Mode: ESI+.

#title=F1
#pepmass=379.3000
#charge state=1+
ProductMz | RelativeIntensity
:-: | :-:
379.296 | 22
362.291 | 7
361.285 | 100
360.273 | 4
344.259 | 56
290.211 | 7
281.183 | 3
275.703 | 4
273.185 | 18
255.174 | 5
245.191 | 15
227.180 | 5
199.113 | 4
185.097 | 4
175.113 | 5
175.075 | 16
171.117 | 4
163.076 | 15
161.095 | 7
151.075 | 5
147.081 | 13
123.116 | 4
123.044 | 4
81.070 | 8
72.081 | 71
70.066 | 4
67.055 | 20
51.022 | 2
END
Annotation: By mass alone: 81.070 C6H9+, 72.081 C4H10N+, 67.055 C5H7+. RT 4.5 min.

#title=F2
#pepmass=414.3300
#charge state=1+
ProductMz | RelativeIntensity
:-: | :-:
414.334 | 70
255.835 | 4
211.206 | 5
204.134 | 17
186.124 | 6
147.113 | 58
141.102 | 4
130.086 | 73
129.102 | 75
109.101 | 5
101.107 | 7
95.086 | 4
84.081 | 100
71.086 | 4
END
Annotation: By mass alone: 147.113 C6H15N2O2+, 130.086 C6H12NO2+, 101.107 C5H13N2+, 84.081 C5H10N+. Commonly read as 84.081 (lysine or pipecolate immonium), though other structures fit. RT 5.2 min.

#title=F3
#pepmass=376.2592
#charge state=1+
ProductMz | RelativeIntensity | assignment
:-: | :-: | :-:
376.260 | 100 | C21H34N3O3+ (precursor)
358.250 | 1 | C21H32N3O2+ (H2O lost)
303.191 | 1 | 
302.186 | 15 | C17H24N3O2+ (C4H10O lost)
294.191 | 1 | 
293.186 | 8 | C16H25N2O3+ (C5H9N lost)
292.202 | 7 | C16H26N3O2+ (piece *Nc1cc(NC(=O)C(C)(C)C)cc(NC(=O)C(C)(C)C)c1)
275.176 | 4 | C16H23N2O2+ (piece *c1cc(NC(=O)C(C)(C)C)cc(NC(=O)C(C)(C)C)c1)
218.129 | 1 | C12H16N3O+
213.273 | 1 | 
209.128 | 6 | C11H17N2O2+
204.179 | 1 | 
126.055 | 1 | C6H8NO2+
107.127 | 1 | 
92.057 | 1 | 
75.924 | 1 | 
57.070 | 11 | C4H9+ (piece *C(C)(C)C)
END
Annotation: [M+H]+ of C21H33N3O3, probably CC(C)(C)C(=O)Nc1cc(NC(=O)C(C)(C)C)cc(NC(=O)C(C)(C)C)c1. Class: Benzene and substituted derivatives. RT 5.2 min.
Ranked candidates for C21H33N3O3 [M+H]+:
0.76 CC(C)(C)C(=O)Nc1cc(NC(=O)C(C)(C)C)cc(NC(=O)C(C)(C)C)c1
0.24 not listed

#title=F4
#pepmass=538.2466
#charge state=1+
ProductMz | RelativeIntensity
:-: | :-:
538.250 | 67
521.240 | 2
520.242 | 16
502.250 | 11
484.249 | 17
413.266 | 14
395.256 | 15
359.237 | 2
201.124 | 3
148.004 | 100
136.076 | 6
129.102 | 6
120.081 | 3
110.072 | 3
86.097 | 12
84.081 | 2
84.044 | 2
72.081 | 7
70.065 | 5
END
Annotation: By mass alone: 136.076 C8H10NO+, 86.097 C5H12N+, 72.081 C4H10N+, 70.065 C4H8N+. RT 4.5 min.

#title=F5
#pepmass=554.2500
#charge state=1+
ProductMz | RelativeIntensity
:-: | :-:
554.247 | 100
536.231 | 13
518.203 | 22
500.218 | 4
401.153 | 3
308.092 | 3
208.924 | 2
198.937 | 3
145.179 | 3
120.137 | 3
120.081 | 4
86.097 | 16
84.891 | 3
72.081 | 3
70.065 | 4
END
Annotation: Losses from the precursor: 3 H2O to 500.218. By mass alone: 120.081 C8H10N+, 86.097 C5H12N+, 72.081 C4H10N+, 70.065 C4H8N+. Commonly read as 120.081 (phenylalanine immonium), 86.097 (leucine or isoleucine immonium), 70.065 (proline immonium), though other structures fit. RT 4.7 min.

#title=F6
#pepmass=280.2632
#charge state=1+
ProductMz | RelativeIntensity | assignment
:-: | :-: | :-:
280.264 | 100 | C18H34NO+ (precursor)
275.888 | 1 | 
262.253 | 12 | C18H32N+ (H2O lost)
250.252 | 9 | C17H32N+ (CH2O lost)
149.132 | 1 | C11H17+
135.117 | 1 | C10H15+
123.118 | 2 | C9H15+
121.101 | 5 | C9H13+
109.101 | 6 | C8H13+
107.086 | 3 | C8H11+
97.101 | 3 | C7H13+
96.081 | 2 | C6H10N+
95.086 | 17 | C7H11+
93.070 | 5 | C7H9+
86.061 | 2 | C4H8NO+
83.086 | 8 | C6H11+
83.050 | 1 | C5H7O+
82.065 | 6 | C5H8N+
81.070 | 15 | C6H9+
79.054 | 3 | C6H7+
69.070 | 11 | C5H9+
67.055 | 11 | C5H7+
64.936 | 1 | 
60.045 | 2 | C2H6NO+
58.029 | 2 | C2H4NO+
57.034 | 1 | C3H5O+
56.050 | 15 | C3H6N+
55.055 | 7 | C4H7+
END
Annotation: Tentatively the lipid SPB 18:2;O2 (C18H35NO2, [M+H-H2O]+). RT 5.3 min.

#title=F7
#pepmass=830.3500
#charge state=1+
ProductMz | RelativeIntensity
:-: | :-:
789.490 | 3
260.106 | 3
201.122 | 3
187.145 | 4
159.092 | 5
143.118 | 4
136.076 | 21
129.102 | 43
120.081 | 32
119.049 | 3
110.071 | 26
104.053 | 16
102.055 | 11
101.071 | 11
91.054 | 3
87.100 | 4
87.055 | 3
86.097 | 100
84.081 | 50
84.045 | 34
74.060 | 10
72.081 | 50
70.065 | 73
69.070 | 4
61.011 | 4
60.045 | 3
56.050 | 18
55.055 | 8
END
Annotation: By mass alone: 136.076 C8H10NO+, 120.081 C8H10N+, 110.071 C5H8N3+, 102.055 C4H8NO2+, 101.071 C4H9N2O+, 86.097 C5H12N+, 84.081 C5H10N+, 84.045 C4H6NO+, 74.060 C3H8NO+, 72.081 C4H10N+, 70.065 C4H8N+, 56.050 C3H6N+, 55.055 C4H7+. Commonly read as 136.076 (tyrosine immonium), 120.081 (phenylalanine immonium), 110.071 (histidine immonium), though other structures fit. RT 5.2 min.

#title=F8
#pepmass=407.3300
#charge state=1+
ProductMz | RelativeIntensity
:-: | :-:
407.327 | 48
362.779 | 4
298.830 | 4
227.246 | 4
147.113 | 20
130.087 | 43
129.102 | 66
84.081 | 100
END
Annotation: By mass alone: 147.113 C6H15N2O2+, 130.087 C6H12NO2+, 84.081 C5H10N+. Commonly read as 84.081 (lysine or pipecolate immonium), though other structures fit. RT 5.4 min.

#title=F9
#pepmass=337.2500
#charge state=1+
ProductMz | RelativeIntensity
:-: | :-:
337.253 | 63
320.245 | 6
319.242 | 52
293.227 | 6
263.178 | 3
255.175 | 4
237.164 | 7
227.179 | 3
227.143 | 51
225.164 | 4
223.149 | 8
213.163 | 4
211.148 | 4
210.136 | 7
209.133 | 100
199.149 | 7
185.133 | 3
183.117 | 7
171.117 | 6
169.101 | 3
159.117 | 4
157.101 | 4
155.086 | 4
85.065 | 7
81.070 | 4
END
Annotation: By mass alone: 171.117 C13H15+, 85.065 C5H9O+. RT 4.9 min.

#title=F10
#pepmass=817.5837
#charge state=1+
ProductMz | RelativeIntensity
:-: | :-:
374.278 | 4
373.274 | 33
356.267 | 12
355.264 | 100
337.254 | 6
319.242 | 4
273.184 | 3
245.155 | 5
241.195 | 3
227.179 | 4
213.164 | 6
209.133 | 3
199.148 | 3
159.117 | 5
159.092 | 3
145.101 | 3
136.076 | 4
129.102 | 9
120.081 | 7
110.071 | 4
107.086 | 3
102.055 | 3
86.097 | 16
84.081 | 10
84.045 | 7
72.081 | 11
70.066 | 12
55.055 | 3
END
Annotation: By mass alone: 120.081 C8H10N+, 86.097 C5H12N+, 84.081 C5H10N+, 84.045 C4H6NO+, 72.081 C4H10N+, 70.066 C4H8N+. Commonly read as 86.097 (leucine or isoleucine immonium), though other structures fit. RT 4.9 min.

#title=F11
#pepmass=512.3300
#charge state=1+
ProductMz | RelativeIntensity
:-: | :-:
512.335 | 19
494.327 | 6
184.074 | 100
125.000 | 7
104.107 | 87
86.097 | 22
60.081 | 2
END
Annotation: By mass alone: 104.107 C5H14NO+, 86.097 C5H12N+. Commonly read as 104.107 (choline), though other structures fit. RT 5.0 min.

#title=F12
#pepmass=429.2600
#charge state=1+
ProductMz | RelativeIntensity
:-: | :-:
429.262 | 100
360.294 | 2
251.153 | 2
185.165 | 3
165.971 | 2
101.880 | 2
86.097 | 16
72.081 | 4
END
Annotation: Candidate ion formulas, none certain: C21H37N2O7+, score 0.18. By mass alone: 86.097 C5H12N+, 72.081 C4H10N+. Commonly read as 86.097 (leucine or isoleucine immonium), though other structures fit. RT 4.7 min.

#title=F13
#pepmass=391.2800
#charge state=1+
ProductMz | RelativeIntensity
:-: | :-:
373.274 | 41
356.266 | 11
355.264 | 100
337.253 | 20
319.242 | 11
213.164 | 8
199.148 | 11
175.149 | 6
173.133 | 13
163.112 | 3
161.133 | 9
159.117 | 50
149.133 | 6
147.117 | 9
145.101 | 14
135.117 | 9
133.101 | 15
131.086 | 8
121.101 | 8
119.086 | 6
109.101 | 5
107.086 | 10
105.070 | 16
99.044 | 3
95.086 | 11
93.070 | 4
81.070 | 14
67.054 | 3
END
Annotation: By mass alone: 173.133 C13H17+, 161.133 C12H17+, 159.117 C12H15+, 149.133 C11H17+, 147.117 C11H15+, 145.101 C11H13+, 135.117 C10H15+, 133.101 C10H13+, 131.086 C10H11+, 121.101 C9H13+, 119.086 C9H11+, 109.101 C8H13+, 107.086 C8H11+, 105.070 C8H9+, 95.086 C7H11+, 81.070 C6H9+. RT 4.6 min.

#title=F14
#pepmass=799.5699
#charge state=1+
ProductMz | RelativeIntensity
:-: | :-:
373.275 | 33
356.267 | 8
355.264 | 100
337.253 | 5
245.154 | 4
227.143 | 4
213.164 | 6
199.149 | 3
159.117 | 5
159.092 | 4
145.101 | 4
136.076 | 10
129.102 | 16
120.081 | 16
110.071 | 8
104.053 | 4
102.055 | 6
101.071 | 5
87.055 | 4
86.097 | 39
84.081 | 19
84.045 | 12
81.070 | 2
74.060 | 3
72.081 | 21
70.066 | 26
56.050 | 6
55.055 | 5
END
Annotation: By mass alone: 136.076 C8H10NO+, 120.081 C8H10N+, 110.071 C5H8N3+, 102.055 C4H8NO2+, 101.071 C4H9N2O+, 86.097 C5H12N+, 84.081 C5H10N+, 84.045 C4H6NO+, 72.081 C4H10N+, 70.066 C4H8N+, 56.050 C3H6N+, 55.055 C4H7+. Commonly read as 120.081 (phenylalanine immonium), 86.097 (leucine or isoleucine immonium), 84.081 (lysine or pipecolate immonium), though other structures fit. RT 4.9 min.

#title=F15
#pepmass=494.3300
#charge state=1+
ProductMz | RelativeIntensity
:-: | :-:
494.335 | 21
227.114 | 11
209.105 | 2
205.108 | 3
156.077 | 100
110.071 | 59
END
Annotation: By mass alone: 156.077 C6H10N3O2+, 110.071 C5H8N3+. Commonly read as 110.071 (histidine immonium), though other structures fit. RT 5.2 min.

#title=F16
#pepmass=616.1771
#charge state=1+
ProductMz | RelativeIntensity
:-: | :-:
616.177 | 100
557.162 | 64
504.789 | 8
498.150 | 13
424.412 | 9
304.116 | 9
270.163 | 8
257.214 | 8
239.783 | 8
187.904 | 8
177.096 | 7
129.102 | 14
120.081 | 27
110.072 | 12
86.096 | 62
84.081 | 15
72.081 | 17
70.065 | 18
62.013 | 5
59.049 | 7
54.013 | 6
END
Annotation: Candidate ion formulas, none certain: C28H30N3O13+, score 0.25. By mass alone: 120.081 C8H10N+, 110.072 C5H8N3+, 86.096 C5H12N+, 84.081 C5H10N+, 72.081 C4H10N+, 70.065 C4H8N+, 59.049 C3H7O+. Commonly read as 120.081 (phenylalanine immonium), 110.072 (histidine immonium), 86.096 (leucine or isoleucine immonium), though other structures fit. RT 5.3 min.

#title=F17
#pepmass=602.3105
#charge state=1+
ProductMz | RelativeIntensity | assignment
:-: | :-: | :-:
454.346 | 10 | 
419.992 | 7 | 
382.801 | 8 | 
308.091 | 6 | 
295.226 | 14 | C18H31O3+
277.217 | 15 | C18H29O2+
242.923 | 8 | 
233.060 | 26 | 
189.113 | 10 | C9H17O4+
183.112 | 7 | 
179.048 | 63 | C5H11N2O3S+
162.022 | 30 | C5H8NO3S+
144.011 | 8 | C5H6NO2S+
143.081 | 12 | C6H11N2O2+
129.103 | 43 | 
125.097 | 8 | C8H13O+
120.081 | 51 | C8H10N+
116.017 | 7 | C4H6NOS+
110.071 | 30 | C5H8N3+
102.055 | 14 | C4H8NO2+
87.055 | 7 | C3H7N2O+
86.097 | 100 | C5H12N+
84.081 | 62 | C5H10N+
84.045 | 13 | C4H6NO+
76.022 | 36 | C2H6NS+
72.081 | 67 | C4H10N+
70.066 | 77 | C4H8N+
69.070 | 6 | C5H9+
END
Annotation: Ion formula probably C28H48N3O9S+. Class: Carboxylic acids and derivatives. This scan alone may not settle the call. RT 4.5 min.

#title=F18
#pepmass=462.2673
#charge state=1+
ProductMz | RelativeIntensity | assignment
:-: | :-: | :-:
462.269 | 67 | C26H40NO4S+ (precursor)
427.194 | 13 | 
409.184 | 20 | 
338.256 | 10 | 
337.253 | 85 | C24H33O+
319.243 | 41 | C24H31+
295.244 | 9 | C22H31+
241.196 | 9 | C18H25+
227.179 | 16 | C17H23+
227.144 | 34 | C16H19O+
225.164 | 9 | C17H21+
213.164 | 22 | C16H21+
211.148 | 13 | C16H19+
209.133 | 45 | C16H17+
208.064 | 28 | C7H14NO4S+
199.148 | 22 | C15H19+
185.133 | 14 | C14H17+
183.117 | 9 | C14H15+
159.117 | 17 | C12H15+
157.101 | 9 | C12H13+
147.117 | 11 | C11H15+
145.101 | 13 | C11H13+
133.102 | 9 | C10H13+
126.022 | 100 | C2H8NO3S+
119.086 | 9 | C9H11+
107.086 | 10 | C8H11+
105.070 | 9 | C8H9+
81.070 | 8 | C6H9+
END
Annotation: Ion formula probably C26H40NO4S+. RT 4.9 min.

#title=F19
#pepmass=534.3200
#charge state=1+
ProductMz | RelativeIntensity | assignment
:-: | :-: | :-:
534.319 | 10 | C24H50NNaO8P+ (precursor)
476.250 | 3 | 
475.244 | 47 | C21H41NaO8P+ (C3H9N lost)
351.251 | 3 | 
184.074 | 4 | 
146.982 | 10 | C2H5NaO4P+
110.071 | 3 | 
104.107 | 100 | C5H14NO+
86.096 | 27 | C5H12N+
84.081 | 2 | 
77.054 | 2 | 
72.081 | 2 | 
70.065 | 3 | 
69.070 | 3 | 
END
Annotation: Tentatively the lipid LPC 16:0;O (C24H50NO8P, [M+Na]+). RT 5.0 min.

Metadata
Sample origin: Mus musculus
MS platform: Q Exactive
Sample: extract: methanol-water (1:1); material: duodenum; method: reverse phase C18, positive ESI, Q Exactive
Title: ABX 3D Mouse Plates 1-16
Accession: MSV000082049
